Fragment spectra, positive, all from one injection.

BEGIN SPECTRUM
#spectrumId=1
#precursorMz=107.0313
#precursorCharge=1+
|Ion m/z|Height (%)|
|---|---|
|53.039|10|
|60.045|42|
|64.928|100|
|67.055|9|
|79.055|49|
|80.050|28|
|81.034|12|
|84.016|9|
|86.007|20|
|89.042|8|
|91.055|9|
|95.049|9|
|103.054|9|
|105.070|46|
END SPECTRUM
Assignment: Formula: undetermined. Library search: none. Eluted at 2.6 min.

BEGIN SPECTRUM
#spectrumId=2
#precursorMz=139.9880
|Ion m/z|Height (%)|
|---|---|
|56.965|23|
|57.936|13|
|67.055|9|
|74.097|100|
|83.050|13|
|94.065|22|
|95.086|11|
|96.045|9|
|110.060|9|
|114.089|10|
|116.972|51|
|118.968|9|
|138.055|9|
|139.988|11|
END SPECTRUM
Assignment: Reads as inorganic or metal-containing ion. A better scan would help confirm this. Eluted at 2.6 min.

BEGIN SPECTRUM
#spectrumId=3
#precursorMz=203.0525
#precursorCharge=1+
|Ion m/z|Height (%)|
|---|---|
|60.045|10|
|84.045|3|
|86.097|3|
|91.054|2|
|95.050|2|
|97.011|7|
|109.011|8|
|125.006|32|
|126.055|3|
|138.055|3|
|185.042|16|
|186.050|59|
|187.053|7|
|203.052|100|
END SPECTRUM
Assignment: [M+H]+ of C12H10OS, probably Diphenylsulfoxide, [O-][S+](c1ccccc1)c1ccccc1. Eluted at 2.6 min.
Ranked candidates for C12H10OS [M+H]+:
- Diphenylsulfoxide, [O-][S+](c1ccccc1)c1ccccc1, p=0.77
- not listed, p=0.23
Peak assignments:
- 97.011 C5H5S+
- 109.011 C6H5S+
- 125.006 C6H5OS+ (*[S+]([O-])c1ccccc1)
- 185.042 C12H9S+
- 186.050 C12H10S+•
- 203.052 C12H11OS+ (precursor)

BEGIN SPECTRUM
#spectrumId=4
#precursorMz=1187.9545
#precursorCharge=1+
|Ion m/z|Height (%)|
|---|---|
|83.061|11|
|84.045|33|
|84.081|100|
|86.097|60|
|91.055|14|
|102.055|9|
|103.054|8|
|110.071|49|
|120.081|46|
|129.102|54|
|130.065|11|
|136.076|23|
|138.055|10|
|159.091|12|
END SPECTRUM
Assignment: Small ions: 138.055 C7H8NO2+, 136.076 C8H10NO+, 130.065 C9H8N+, 129.102 C6H13N2O+, 120.081 C8H10N+, 110.071 C5H8N3+, 103.054 C8H7+, 102.055 C4H8NO2+, 91.055 C7H7+, 86.097 C5H12N+, 84.081 C5H10N+, 84.045 C4H6NO+, 83.061 C4H7N2+. Possible markers: 136.076 (tyrosine immonium), 120.081 (phenylalanine immonium), 110.071 (histidine immonium). Formula: undetermined. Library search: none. Eluted at 2.7 min.

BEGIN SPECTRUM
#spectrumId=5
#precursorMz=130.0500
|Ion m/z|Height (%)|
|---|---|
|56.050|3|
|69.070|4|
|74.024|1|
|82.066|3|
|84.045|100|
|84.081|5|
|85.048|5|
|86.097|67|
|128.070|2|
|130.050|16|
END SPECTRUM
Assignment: Likely Pyroglutamic acid, O=C1CCC(C(=O)O)N1 or a close isomer (C5H7NO3, [M+H]+). Likely class: Carboxylic acids and derivatives. Eluted at 2.7 min.
Ranked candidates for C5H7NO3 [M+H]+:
- Pyroglutamic acid, O=C1CCC(C(=O)O)N1, p=0.39
- 4-hydroxy-2,3-dihydro-1H-pyrrole-2-carboxylic acid, O=C(O)C1CC(O)=CN1, p=0.03
- not listed, p=0.58
Peak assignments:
- 84.045 C4H6NO+

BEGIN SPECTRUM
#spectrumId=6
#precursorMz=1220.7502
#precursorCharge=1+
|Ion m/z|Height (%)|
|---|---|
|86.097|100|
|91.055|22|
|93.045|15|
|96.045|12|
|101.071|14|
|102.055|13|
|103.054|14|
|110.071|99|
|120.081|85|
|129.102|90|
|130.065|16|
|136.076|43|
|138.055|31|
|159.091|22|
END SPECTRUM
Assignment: Small ions: 138.055 C7H8NO2+, 136.076 C8H10NO+, 129.102 C6H13N2O+, 120.081 C8H10N+, 110.071 C5H8N3+, 103.054 C8H7+, 102.055 C4H8NO2+, 101.071 C4H9N2O+, 96.045 C5H6NO+, 93.045 C5H5N2+, 91.055 C7H7+, 86.097 C5H12N+. Possible markers: 136.076 (tyrosine immonium), 120.081 (phenylalanine immonium), 110.071 (histidine immonium). Formula: undetermined. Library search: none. Eluted at 2.6 min.

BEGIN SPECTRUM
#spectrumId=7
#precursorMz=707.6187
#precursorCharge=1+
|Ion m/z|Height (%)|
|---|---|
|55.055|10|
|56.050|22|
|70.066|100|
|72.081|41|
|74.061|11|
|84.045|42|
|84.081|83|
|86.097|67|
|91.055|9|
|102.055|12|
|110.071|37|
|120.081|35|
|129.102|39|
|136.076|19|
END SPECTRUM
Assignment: Small ions: 136.076 C8H10NO+, 129.102 C6H13N2O+, 120.081 C8H10N+, 110.071 C5H8N3+, 102.055 C4H8NO2+, 91.055 C7H7+, 86.097 C5H12N+, 84.081 C5H10N+, 84.045 C4H6NO+, 74.061 C3H8NO+, 72.081 C4H10N+, 70.066 C4H8N+. Possible markers: 136.076 (tyrosine immonium), 120.081 (phenylalanine immonium), 110.071 (histidine immonium). Formula: undetermined. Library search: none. Eluted at 2.6 min.

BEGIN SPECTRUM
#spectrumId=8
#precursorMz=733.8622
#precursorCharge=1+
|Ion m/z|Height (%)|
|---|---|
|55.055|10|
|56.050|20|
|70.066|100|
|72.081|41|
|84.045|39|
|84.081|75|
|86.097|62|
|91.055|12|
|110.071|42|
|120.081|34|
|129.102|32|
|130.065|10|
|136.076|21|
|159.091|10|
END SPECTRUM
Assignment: Small ions: 136.076 C8H10NO+, 130.065 C9H8N+, 129.102 C6H13N2O+, 120.081 C8H10N+, 110.071 C5H8N3+, 91.055 C7H7+, 86.097 C5H12N+, 84.081 C5H10N+, 84.045 C4H6NO+, 72.081 C4H10N+, 70.066 C4H8N+. Possible markers: 136.076 (tyrosine immonium), 120.081 (phenylalanine immonium), 110.071 (histidine immonium). Formula: undetermined. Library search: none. Eluted at 2.6 min.

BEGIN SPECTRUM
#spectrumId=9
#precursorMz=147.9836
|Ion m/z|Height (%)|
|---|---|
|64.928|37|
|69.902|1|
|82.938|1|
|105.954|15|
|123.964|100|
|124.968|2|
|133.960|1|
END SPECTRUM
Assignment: Reads as inorganic or metal-containing ion. Eluted at 2.7 min.

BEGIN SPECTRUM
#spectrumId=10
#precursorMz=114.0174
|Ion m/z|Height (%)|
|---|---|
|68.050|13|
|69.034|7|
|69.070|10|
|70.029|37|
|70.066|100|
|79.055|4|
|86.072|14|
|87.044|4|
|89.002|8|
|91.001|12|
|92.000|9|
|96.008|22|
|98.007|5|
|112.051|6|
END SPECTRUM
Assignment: Mass differences fit H2O to 96.008. Small ions: 96.008 C4H2NO2+, 70.029 C3H4NO+. Formula: undetermined. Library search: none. Eluted at 2.6 min.

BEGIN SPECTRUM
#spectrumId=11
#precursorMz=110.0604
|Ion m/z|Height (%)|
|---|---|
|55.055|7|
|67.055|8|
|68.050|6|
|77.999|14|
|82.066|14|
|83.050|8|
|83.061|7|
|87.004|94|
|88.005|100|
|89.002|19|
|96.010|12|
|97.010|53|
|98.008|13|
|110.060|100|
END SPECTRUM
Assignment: Composition C6H8NO+; not identified further. A better scan would help confirm this. Much of the strong signal is not assigned to this ion. Eluted at 2.5 min.

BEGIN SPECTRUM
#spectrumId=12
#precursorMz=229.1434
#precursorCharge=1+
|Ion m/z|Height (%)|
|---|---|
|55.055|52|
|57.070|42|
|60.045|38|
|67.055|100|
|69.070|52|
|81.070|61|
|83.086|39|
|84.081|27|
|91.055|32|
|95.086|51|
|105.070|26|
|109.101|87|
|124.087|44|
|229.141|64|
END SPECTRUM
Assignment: Mass differences fit C6H10O4 to 83.086. Small ions: 124.087 C6H10N3+, 109.101 C8H13+, 95.086 C7H11+, 84.081 C5H10N+, 83.086 C6H11+, 81.070 C6H9+, 69.070 C5H9+, 67.055 C5H7+, 57.070 C4H9+. Possible markers: 84.081 (lysine or pipecolate immonium). Formula: undetermined. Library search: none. Eluted at 2.6 min.

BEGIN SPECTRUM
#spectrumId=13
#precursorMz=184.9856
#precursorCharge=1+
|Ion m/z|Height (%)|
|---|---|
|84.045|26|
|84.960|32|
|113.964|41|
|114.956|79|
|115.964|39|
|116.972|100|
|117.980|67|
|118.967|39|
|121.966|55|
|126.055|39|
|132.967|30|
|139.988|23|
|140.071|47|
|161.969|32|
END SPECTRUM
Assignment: Reads as inorganic or metal-containing ion. A better scan would help confirm this. Eluted at 2.7 min.

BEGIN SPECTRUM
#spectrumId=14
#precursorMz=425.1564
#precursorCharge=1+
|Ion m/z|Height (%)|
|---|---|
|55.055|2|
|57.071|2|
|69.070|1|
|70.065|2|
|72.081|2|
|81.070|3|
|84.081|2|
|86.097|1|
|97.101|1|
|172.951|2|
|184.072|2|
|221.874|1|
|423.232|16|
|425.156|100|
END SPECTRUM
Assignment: Small ions: 84.081 C5H10N+, 81.070 C6H9+, 72.081 C4H10N+, 70.065 C4H8N+, 69.070 C5H9+, 55.055 C4H7+. Possible markers: 84.081 (lysine or pipecolate immonium). Formula: undetermined. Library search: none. Eluted at 2.7 min.

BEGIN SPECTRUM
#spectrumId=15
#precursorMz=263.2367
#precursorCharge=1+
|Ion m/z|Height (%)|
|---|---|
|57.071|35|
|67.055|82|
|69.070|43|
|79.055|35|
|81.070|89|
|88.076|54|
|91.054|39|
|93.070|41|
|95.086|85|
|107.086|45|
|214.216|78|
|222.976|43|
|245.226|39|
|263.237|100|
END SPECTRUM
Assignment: Composition C18H31O+; not identified further. Likely class: Fatty Acyls. Eluted at 2.6 min.
Peak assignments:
- 57.071 C4H9+
- 67.055 C5H7+
- 69.070 C5H9+
- 79.055 C6H7+
- 81.070 C6H9+
- 91.054 C7H7+
- 93.070 C7H9+
- 95.086 C7H11+
- 107.086 C8H11+
- 263.237 C18H31O+ (precursor)

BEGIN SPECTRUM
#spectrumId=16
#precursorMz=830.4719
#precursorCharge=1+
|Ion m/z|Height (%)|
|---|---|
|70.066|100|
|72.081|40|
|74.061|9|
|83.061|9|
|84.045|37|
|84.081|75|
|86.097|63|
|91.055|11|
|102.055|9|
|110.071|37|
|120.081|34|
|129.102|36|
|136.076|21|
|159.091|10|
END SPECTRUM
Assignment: Small ions: 136.076 C8H10NO+, 129.102 C6H13N2O+, 120.081 C8H10N+, 110.071 C5H8N3+, 102.055 C4H8NO2+, 91.055 C7H7+, 86.097 C5H12N+, 84.081 C5H10N+, 84.045 C4H6NO+, 83.061 C4H7N2+, 74.061 C3H8NO+, 72.081 C4H10N+, 70.066 C4H8N+. Possible markers: 136.076 (tyrosine immonium), 120.081 (phenylalanine immonium), 110.071 (histidine immonium). Formula: undetermined. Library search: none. Eluted at 2.5 min.

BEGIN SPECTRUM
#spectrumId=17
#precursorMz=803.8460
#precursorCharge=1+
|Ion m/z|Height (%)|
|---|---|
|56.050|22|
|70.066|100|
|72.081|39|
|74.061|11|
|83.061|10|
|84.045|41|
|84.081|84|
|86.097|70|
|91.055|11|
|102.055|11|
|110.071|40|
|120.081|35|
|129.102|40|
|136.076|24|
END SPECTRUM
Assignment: Small ions: 136.076 C8H10NO+, 129.102 C6H13N2O+, 120.081 C8H10N+, 110.071 C5H8N3+, 102.055 C4H8NO2+, 91.055 C7H7+, 86.097 C5H12N+, 84.081 C5H10N+, 84.045 C4H6NO+, 83.061 C4H7N2+, 74.061 C3H8NO+, 72.081 C4H10N+, 70.066 C4H8N+. Possible markers: 136.076 (tyrosine immonium), 120.081 (phenylalanine immonium), 110.071 (histidine immonium). Formula: undetermined. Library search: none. Eluted at 2.6 min.

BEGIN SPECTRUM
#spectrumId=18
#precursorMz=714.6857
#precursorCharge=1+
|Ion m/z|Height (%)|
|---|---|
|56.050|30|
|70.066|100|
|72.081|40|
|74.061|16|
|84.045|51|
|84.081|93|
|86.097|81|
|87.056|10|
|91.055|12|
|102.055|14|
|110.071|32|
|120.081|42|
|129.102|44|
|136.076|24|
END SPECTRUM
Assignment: Small ions: 136.076 C8H10NO+, 129.102 C6H13N2O+, 120.081 C8H10N+, 110.071 C5H8N3+, 102.055 C4H8NO2+, 91.055 C7H7+, 87.056 C3H7N2O+, 86.097 C5H12N+, 84.081 C5H10N+, 84.045 C4H6NO+, 74.061 C3H8NO+, 72.081 C4H10N+, 70.066 C4H8N+. Possible markers: 136.076 (tyrosine immonium), 120.081 (phenylalanine immonium), 110.071 (histidine immonium). Tentative formulas, best first: C46H88N3O2+ 0.24. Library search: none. Eluted at 2.5 min.

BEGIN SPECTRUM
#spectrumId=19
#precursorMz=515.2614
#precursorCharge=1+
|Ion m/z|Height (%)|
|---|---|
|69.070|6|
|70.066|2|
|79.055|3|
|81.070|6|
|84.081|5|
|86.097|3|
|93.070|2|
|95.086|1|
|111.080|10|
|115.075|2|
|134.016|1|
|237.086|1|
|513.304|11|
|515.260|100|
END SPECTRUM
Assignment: Small ions: 115.075 C6H11O2+, 111.080 C7H11O+, 95.086 C7H11+, 93.070 C7H9+, 86.097 C5H12N+, 84.081 C5H10N+, 81.070 C6H9+, 79.055 C6H7+, 70.066 C4H8N+, 69.070 C5H9+. Possible markers: 86.097 (leucine or isoleucine immonium), 84.081 (lysine or pipecolate immonium), 70.066 (proline immonium). Formula: undetermined. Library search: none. Eluted at 2.6 min.

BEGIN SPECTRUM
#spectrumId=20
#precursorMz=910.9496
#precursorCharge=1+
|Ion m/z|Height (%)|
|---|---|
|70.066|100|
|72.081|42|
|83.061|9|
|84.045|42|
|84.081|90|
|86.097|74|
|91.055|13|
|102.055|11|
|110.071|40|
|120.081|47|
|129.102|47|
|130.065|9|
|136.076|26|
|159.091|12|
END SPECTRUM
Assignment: Small ions: 136.076 C8H10NO+, 130.065 C9H8N+, 129.102 C6H13N2O+, 120.081 C8H10N+, 110.071 C5H8N3+, 102.055 C4H8NO2+, 91.055 C7H7+, 86.097 C5H12N+, 84.081 C5H10N+, 84.045 C4H6NO+, 83.061 C4H7N2+, 72.081 C4H10N+, 70.066 C4H8N+. Possible markers: 136.076 (tyrosine immonium), 120.081 (phenylalanine immonium), 110.071 (histidine immonium). Formula: undetermined. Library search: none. Eluted at 2.6 min.

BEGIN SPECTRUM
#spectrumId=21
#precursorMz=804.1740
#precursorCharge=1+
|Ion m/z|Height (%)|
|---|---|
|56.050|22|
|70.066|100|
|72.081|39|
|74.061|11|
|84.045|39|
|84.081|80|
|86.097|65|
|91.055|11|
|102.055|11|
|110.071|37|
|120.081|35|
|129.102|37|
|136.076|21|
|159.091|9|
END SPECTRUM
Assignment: Small ions: 136.076 C8H10NO+, 129.102 C6H13N2O+, 120.081 C8H10N+, 110.071 C5H8N3+, 102.055 C4H8NO2+, 91.055 C7H7+, 86.097 C5H12N+, 84.081 C5H10N+, 84.045 C4H6NO+, 74.061 C3H8NO+, 72.081 C4H10N+, 70.066 C4H8N+. Possible markers: 136.076 (tyrosine immonium), 120.081 (phenylalanine immonium), 110.071 (histidine immonium). Formula: undetermined. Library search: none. Eluted at 2.6 min.

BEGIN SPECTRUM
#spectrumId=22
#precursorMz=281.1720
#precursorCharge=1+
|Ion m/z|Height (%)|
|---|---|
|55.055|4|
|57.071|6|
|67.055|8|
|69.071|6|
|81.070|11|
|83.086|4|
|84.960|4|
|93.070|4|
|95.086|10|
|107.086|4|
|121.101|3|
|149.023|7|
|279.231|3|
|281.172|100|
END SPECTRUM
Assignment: Ion C14H26NaO4+, likely [M+Na]+ of C14H26O4; structure open. A better scan would help confirm this. Eluted at 2.6 min.
Ranked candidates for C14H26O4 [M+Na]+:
- Tetradecanedioic acid, O=C(O)CCCCCCCCCCCCC(=O)O, p=0.14
- not listed, p=0.86
Peak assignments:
- 55.055 C4H7+
- 57.071 C4H9+
- 67.055 C5H7+
- 69.071 C5H9+
- 81.070 C6H9+
- 83.086 C6H11+
- 93.070 C7H9+
- 95.086 C7H11+
- 107.086 C8H11+
- 121.101 C9H13+
- 281.172 C14H26NaO4+ (precursor)

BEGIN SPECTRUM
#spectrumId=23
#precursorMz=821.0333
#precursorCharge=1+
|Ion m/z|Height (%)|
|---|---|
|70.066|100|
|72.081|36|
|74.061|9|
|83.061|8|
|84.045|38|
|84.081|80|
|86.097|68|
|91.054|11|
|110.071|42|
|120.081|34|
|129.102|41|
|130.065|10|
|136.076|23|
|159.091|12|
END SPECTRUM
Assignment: Small ions: 136.076 C8H10NO+, 130.065 C9H8N+, 129.102 C6H13N2O+, 120.081 C8H10N+, 110.071 C5H8N3+, 91.054 C7H7+, 86.097 C5H12N+, 84.081 C5H10N+, 84.045 C4H6NO+, 83.061 C4H7N2+, 74.061 C3H8NO+, 72.081 C4H10N+, 70.066 C4H8N+. Possible markers: 136.076 (tyrosine immonium), 120.081 (phenylalanine immonium), 110.071 (histidine immonium). Formula: undetermined. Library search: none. Eluted at 2.6 min.

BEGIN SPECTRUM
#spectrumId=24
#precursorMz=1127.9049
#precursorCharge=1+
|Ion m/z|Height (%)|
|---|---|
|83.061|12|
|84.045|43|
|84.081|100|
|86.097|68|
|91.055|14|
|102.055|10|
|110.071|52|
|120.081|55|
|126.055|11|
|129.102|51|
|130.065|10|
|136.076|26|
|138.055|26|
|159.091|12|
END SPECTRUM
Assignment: Small ions: 138.055 C7H8NO2+, 136.076 C8H10NO+, 130.065 C9H8N+, 129.102 C6H13N2O+, 126.055 C6H8NO2+, 120.081 C8H10N+, 110.071 C5H8N3+, 102.055 C4H8NO2+, 91.055 C7H7+, 86.097 C5H12N+, 84.081 C5H10N+, 84.045 C4H6NO+, 83.061 C4H7N2+. Possible markers: 136.076 (tyrosine immonium), 120.081 (phenylalanine immonium), 110.071 (histidine immonium). Formula: undetermined. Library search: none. Eluted at 2.6 min.

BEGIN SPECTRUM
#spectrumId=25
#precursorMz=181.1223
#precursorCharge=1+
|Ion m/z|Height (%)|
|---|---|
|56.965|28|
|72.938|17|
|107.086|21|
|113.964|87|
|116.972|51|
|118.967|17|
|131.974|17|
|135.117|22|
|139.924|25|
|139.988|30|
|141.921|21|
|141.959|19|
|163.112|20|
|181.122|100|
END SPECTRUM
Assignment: Ion C11H17O2+, likely [M+H]+ of C11H16O2; structure open. Much of the strong signal is not assigned to this ion. Eluted at 2.7 min.

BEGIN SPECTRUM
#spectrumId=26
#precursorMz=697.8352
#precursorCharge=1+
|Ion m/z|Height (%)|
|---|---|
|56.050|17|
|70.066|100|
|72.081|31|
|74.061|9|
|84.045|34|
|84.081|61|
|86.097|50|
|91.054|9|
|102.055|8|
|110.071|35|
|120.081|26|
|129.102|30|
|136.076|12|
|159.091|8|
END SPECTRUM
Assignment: Small ions: 136.076 C8H10NO+, 129.102 C6H13N2O+, 120.081 C8H10N+, 110.071 C5H8N3+, 102.055 C4H8NO2+, 91.054 C7H7+, 86.097 C5H12N+, 84.081 C5H10N+, 84.045 C4H6NO+, 74.061 C3H8NO+, 72.081 C4H10N+, 70.066 C4H8N+. Possible markers: 120.081 (phenylalanine immonium), 110.071 (histidine immonium), 84.081 (lysine or pipecolate immonium). Formula: undetermined. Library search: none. Eluted at 2.7 min.

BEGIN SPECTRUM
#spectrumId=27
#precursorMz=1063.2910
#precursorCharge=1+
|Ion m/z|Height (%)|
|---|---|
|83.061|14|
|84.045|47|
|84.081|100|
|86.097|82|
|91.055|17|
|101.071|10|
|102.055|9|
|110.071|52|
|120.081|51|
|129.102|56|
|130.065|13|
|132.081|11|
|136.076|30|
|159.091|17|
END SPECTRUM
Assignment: Small ions: 136.076 C8H10NO+, 132.081 C9H10N+, 130.065 C9H8N+, 129.102 C6H13N2O+, 120.081 C8H10N+, 110.071 C5H8N3+, 102.055 C4H8NO2+, 101.071 C4H9N2O+, 91.055 C7H7+, 86.097 C5H12N+, 84.081 C5H10N+, 84.045 C4H6NO+, 83.061 C4H7N2+. Possible markers: 136.076 (tyrosine immonium), 120.081 (phenylalanine immonium), 110.071 (histidine immonium). Formula: undetermined. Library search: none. Eluted at 2.5 min.

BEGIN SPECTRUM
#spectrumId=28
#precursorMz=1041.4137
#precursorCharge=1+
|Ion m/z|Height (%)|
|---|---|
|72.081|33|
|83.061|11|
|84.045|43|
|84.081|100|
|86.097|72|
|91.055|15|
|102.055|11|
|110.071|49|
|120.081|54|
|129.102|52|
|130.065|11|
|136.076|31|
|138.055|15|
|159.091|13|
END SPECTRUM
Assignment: Small ions: 138.055 C7H8NO2+, 136.076 C8H10NO+, 130.065 C9H8N+, 129.102 C6H13N2O+, 120.081 C8H10N+, 110.071 C5H8N3+, 102.055 C4H8NO2+, 91.055 C7H7+, 86.097 C5H12N+, 84.081 C5H10N+, 84.045 C4H6NO+, 83.061 C4H7N2+, 72.081 C4H10N+. Possible markers: 136.076 (tyrosine immonium), 120.081 (phenylalanine immonium), 110.071 (histidine immonium). Formula: undetermined. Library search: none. Eluted at 2.6 min.

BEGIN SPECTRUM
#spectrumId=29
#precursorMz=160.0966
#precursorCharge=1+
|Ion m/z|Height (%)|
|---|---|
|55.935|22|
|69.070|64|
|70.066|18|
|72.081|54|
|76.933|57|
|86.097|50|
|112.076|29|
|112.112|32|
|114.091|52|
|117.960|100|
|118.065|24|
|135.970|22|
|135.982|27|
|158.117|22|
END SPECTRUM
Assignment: Ion C7H14NO3+, likely [M+H]+ of C7H13NO3; structure open. Eluted at 2.7 min.

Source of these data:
MS platform: Q Exactive Plus
Method: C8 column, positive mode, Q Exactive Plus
Run type: pooled QC
Data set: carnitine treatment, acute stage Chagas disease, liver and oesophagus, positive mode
